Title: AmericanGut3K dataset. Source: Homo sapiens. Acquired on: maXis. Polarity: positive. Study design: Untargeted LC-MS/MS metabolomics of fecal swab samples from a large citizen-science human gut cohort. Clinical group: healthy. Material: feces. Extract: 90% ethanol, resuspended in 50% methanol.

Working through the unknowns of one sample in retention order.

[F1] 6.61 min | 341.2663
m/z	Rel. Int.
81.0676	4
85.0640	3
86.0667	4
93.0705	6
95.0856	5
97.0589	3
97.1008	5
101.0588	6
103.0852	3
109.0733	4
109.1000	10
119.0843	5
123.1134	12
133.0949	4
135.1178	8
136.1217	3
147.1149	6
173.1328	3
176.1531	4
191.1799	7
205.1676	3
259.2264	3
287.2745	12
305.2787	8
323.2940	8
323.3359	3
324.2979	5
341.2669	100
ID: Ion formula probably C20H37O4+. This scan alone may not settle the call.

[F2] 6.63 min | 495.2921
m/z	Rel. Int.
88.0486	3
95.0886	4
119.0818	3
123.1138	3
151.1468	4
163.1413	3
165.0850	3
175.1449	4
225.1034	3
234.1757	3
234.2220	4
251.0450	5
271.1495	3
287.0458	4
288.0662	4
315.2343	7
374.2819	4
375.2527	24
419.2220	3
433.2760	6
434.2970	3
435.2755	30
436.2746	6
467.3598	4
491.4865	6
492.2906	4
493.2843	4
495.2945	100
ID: Ion formula probably C25H44NaO8+.

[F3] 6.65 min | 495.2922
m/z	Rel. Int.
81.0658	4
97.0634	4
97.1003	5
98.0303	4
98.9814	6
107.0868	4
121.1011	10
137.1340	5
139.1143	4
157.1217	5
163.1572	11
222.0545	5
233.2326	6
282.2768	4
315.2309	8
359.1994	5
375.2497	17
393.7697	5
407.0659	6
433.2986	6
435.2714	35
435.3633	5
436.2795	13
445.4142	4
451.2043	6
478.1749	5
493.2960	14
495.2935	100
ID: Ion formula probably C25H44NaO8+.

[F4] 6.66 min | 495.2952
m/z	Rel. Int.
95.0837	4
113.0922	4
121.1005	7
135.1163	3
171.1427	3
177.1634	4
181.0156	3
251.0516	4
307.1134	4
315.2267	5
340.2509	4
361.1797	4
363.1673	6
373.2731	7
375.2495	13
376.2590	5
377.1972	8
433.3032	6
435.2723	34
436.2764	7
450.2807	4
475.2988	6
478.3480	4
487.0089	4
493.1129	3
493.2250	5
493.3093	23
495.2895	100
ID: Ion formula C25H44NaO8+; adduct and structure open. This scan alone may not settle the call.

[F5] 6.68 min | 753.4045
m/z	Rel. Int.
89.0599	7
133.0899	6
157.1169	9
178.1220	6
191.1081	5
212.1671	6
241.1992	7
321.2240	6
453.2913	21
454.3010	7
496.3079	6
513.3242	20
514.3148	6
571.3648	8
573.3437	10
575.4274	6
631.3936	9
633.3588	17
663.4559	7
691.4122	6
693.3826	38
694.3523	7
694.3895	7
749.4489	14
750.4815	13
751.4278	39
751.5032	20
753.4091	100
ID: Losses from the precursor: C2H4O2 to 693.3826. Fragments with one fitting formula: 89.0599 C4H9O2+. No formula scored well. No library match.

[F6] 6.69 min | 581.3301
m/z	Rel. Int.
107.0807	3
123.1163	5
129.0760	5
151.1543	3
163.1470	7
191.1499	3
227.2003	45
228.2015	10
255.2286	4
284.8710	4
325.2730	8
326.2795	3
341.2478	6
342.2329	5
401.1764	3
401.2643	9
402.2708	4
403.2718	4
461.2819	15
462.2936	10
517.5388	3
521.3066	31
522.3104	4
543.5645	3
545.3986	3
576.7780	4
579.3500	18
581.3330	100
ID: Ion formula probably C31H49O10+. This scan alone may not settle the call. (p = 0.67).
Annotated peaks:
- 123.1163 C9H15+
- 163.1470 C12H19+
- 227.2003 C14H27O2+
- 325.2730 C20H37O3+
- 341.2478 C23H33O2+
- 462.2936 C27H42O6+•
- 521.3066 C29H45O8+ (loss of C2H4O2)
- 581.3330 precursor

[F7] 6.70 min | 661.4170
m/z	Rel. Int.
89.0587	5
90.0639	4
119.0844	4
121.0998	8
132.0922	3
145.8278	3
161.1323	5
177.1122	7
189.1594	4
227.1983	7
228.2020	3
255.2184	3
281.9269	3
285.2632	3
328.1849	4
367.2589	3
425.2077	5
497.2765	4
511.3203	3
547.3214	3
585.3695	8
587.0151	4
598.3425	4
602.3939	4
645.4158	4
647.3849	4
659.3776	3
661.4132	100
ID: Ion formula probably C34H61O12+. This scan alone may not settle the call.

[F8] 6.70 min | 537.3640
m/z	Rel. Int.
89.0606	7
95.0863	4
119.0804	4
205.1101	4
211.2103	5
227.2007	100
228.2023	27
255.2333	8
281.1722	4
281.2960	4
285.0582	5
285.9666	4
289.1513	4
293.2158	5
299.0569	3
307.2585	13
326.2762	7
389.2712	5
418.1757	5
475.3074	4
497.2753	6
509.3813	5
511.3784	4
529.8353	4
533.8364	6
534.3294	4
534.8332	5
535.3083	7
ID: Ion formula probably C27H53O10+. (p = 0.54).
Annotated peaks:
- 227.2007 C14H27O2+
Possible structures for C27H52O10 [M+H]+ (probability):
- CCCCCCCCCCCC(=O)OCCOCC(OCCO)C1OCCC(OCCO)C1OCCO: 10%
- CCCCCCCCCCCC(=O)OCCOCC(OCCO)C1OCC(OCCO)C1COCCO: 5%
- CCCCCCCCCCCC(=O)OCCOCCOCCOCCOCCOCCOCCC(=O)O: 4%
- something else: 81%

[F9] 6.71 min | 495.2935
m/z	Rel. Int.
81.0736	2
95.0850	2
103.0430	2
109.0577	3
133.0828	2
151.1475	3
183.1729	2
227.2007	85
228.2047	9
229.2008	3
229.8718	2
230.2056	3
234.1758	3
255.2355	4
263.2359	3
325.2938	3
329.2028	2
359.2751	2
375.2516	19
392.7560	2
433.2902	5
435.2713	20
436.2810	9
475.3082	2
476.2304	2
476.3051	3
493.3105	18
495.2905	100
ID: Ion formula probably C25H44NaO8+. This scan alone may not settle the call. (p = 0.78).
Annotated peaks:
- 227.2007 C14H27O2+
- 433.2902 C24H42NaO5+ (loss of CH2O3)
- 435.2713 C23H40NaO6+ (loss of C2H4O2)
- 495.2905 precursor

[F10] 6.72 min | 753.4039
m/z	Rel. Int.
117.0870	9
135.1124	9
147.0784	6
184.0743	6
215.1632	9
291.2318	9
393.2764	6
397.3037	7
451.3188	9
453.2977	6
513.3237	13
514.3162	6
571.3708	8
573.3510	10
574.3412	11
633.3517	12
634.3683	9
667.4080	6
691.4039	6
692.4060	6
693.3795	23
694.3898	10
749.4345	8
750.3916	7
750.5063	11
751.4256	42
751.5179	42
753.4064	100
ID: Losses from the precursor: C2H4O2 to 693.3795. Fragments with one fitting formula: 135.1124 C5H15N2O2+. No formula scored well. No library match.

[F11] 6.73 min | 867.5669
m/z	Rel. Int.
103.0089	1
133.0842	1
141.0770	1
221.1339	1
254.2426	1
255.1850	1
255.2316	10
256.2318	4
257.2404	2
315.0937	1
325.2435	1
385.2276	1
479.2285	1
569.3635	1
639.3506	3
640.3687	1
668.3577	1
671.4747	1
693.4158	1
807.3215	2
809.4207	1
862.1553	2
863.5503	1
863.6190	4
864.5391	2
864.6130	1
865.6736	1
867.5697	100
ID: Ion formula probably C42H84NaO16+. This ion alone may not settle the call.

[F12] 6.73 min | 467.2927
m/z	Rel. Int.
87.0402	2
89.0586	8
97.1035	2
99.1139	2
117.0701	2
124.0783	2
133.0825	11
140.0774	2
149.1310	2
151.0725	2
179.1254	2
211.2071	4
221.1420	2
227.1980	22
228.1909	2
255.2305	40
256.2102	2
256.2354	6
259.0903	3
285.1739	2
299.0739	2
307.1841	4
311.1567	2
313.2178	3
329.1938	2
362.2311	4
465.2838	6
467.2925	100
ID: Ion formula probably C31H40NaO2+. This scan alone may not settle the call.

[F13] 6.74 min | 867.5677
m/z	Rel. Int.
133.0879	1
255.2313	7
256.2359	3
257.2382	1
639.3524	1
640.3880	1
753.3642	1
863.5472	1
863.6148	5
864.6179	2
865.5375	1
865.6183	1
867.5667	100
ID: Ion formula probably C42H84NaO16+. This ion alone may not settle the call.

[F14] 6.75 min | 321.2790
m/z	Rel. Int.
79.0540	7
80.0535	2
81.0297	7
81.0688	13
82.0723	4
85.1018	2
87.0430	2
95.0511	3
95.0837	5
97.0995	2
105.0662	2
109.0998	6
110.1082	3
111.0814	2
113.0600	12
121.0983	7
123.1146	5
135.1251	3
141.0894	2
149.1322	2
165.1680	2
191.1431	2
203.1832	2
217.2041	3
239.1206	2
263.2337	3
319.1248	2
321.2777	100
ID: Ion formula C21H37O2+; adduct and structure open.

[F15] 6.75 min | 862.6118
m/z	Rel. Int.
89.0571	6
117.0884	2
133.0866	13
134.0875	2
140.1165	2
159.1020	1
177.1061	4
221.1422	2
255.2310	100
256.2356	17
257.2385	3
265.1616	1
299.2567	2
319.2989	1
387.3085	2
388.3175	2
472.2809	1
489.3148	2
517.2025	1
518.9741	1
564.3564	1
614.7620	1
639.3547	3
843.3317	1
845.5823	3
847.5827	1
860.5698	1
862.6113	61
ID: Likely CCCCCCCCCCCCCC(=O)OCCOCCOCCOCCOCCOCCOCCOCCOCCOCCOCCOCCOCCOCCO or a close isomer (C42H84O16, [M+NH4]+). (p = 0.76).
Annotated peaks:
- 133.0866 C6H13O3+
- 255.2310 C16H31O2+
- 862.6113 precursor
Possible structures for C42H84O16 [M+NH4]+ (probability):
- CCCCCCCCCCCCCC(=O)OCCOCCOCCOCCOCCOCCOCCOCCOCCOCCOCCOCCOCCOCCO: 76%
- something else: 24%

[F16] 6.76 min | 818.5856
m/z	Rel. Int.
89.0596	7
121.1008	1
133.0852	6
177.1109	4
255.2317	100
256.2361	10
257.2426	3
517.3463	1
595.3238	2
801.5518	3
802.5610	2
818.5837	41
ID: Likely CCCCCCCCCCCCCC(=O)OCCOCCOCCOCCOCCOCCOCCOCCOCCOCCOCCOCCOCCO or a close isomer (C40H80O15, [M+NH4]+). (p = 0.78).
Annotated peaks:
- 89.0596 C4H9O2+
- 133.0852 C6H13O3+
- 177.1109 C8H17O4+
- 255.2317 C16H31O2+
- 818.5837 precursor
Possible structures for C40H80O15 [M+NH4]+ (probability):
- CCCCCCCCCCCCCC(=O)OCCOCCOCCOCCOCCOCCOCCOCCOCCOCCOCCOCCOCCO: 78%
- something else: 22%

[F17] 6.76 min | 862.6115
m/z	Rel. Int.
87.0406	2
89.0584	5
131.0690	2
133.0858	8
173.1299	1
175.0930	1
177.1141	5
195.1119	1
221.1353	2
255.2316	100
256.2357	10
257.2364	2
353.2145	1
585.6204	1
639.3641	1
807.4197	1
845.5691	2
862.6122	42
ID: Likely CCCCCCCCCCCCCC(=O)OCCOCCOCCOCCOCCOCCOCCOCCOCCOCCOCCOCCOCCOCCO or a close isomer (C42H84O16, [M+NH4]+). (p = 0.77).
Annotated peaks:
- 133.0858 C6H13O3+
- 255.2316 C16H31O2+
- 862.6122 precursor
Possible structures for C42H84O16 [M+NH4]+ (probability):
- CCCCCCCCCCCCCC(=O)OCCOCCOCCOCCOCCOCCOCCOCCOCCOCCOCCOCCOCCOCCO: 77%
- something else: 23%

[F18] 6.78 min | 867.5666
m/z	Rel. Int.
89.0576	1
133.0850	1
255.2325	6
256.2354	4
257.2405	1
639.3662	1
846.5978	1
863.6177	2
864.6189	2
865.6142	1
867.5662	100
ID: Ion formula probably C42H84NaO16+. This ion alone may not settle the call.

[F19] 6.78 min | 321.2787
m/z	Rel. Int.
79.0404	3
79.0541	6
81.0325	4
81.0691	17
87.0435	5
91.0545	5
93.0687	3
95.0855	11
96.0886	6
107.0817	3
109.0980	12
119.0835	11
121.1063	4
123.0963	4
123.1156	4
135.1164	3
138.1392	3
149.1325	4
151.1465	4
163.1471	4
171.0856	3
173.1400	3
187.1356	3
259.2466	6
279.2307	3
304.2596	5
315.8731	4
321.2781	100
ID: Ion formula C21H37O2+; adduct and structure open.
